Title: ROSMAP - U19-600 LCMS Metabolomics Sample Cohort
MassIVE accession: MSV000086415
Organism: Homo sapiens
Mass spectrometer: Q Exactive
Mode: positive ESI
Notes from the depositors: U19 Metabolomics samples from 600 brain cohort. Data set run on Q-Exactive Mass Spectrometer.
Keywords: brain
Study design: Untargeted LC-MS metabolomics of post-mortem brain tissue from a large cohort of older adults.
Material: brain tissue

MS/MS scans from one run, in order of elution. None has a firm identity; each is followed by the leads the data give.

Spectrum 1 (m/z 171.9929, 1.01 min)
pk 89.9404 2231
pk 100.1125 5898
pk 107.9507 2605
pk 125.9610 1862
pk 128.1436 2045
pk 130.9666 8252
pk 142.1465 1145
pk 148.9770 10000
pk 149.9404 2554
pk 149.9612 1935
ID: Reads as inorganic or metal-containing ion. (p = 0.80)

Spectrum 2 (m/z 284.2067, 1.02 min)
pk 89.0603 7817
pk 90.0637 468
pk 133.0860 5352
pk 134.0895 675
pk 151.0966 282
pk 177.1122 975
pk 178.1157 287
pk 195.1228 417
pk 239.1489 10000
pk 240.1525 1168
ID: Tentatively 3,6,9,12,15-Pentaoxaheptadecan-1-ol, CCOCCOCCOCCOCCOCCO (C12H26O6, [M+NH4]+). Likely class: Organooxygen compounds. (p = 0.55).
Possible structures for C12H26O6 [M+NH4]+ (probability): 0.55 3,6,9,12,15-Pentaoxaheptadecan-1-ol, CCOCCOCCOCCOCCOCCO | 0.45 other
Peak formulas, by exact mass: 89.0603: C4H9O2+ | 133.0860: C6H13O3+ | 195.1228: C8H19O5+ (C4H11NO lost) | 239.1489: C10H23O6+ (C2H7N lost)

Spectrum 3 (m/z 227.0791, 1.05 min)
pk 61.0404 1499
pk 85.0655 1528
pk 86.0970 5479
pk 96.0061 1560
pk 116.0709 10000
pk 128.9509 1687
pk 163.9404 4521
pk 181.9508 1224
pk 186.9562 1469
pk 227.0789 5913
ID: Tentatively Tryptophan, NC(Cc1c[nH]c2ccccc12)C(=O)O (C11H12N2O2, [M+Na]+).

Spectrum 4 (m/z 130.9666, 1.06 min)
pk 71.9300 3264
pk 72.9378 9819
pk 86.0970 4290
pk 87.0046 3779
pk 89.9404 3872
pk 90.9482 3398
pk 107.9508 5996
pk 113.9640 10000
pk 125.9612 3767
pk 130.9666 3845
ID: Likely iron adduct ion: FeC2H5NO2+. (p = 0.97)

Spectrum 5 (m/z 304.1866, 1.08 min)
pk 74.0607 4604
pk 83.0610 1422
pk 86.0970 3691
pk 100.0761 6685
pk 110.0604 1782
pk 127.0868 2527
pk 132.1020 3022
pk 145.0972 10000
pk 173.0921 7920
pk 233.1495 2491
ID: [M+H]+ of C13H25N3O5; a weak lead is Ala-Thr-Leu, CC(C)CC(NC(=O)C(NC(=O)C(C)N)C(C)O)C(=O)O or something close to it. Likely class: Polypeptides. (p = 0.50).
Possible structures for C13H25N3O5 [M+H]+ (probability): 0.27 Ala-Thr-Leu, CC(C)CC(NC(=O)C(NC(=O)C(C)N)C(C)O)C(=O)O | 0.07 Ala-Thr-Ile, CCC(C)C(NC(=O)C(NC(=O)C(C)N)C(C)O)C(=O)O | 0.66 other
Peak formulas, by exact mass: 74.0607: C3H8NO+ | 83.0610: C4H7N2+ | 86.0970: C5H12N+ | 100.0761: C5H10NO+ | 110.0604: C6H8NO+ | 127.0868: C6H11N2O+ | 132.1020: C6H14NO2+ | 145.0972: C6H13N2O2+ | 173.0921: C7H13N2O3+ | 233.1495: C10H21N2O4+ (C3H5NO lost)

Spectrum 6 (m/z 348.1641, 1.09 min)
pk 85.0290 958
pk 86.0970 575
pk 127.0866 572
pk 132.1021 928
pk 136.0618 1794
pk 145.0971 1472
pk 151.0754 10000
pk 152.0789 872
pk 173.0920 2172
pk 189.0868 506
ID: Ion C15H26NO8+, likely [M+NH4]+ of C15H22O8; structure open. (p = 0.77).
Peak formulas, by exact mass: 85.0290: C4H5O2+ | 151.0754: C9H11O2+

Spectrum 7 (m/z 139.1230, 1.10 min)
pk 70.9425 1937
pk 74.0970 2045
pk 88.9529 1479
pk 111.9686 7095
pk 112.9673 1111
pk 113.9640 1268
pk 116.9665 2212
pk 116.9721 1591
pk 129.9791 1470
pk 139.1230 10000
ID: Tentative composition C8H15N2+. Another ion of the same compound would help confirm this. Some main peaks are unassigned, so the spectrum may be mixed.

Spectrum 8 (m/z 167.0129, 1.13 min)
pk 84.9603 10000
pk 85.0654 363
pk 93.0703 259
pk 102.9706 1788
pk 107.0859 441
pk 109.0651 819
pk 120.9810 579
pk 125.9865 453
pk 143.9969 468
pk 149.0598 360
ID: Reads as inorganic or metal-containing ion. (p = 0.80)
